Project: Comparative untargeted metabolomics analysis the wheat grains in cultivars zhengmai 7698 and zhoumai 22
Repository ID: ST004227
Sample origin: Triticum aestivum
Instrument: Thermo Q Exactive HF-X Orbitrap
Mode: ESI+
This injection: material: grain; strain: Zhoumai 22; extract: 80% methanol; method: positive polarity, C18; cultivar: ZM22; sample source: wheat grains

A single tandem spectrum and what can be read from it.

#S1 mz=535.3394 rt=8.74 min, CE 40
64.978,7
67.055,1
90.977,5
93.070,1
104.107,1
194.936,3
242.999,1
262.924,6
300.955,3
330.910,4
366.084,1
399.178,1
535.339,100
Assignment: Small ions: 104.107 C5H14NO+, 93.070 C7H9+, 67.055 C5H7+.
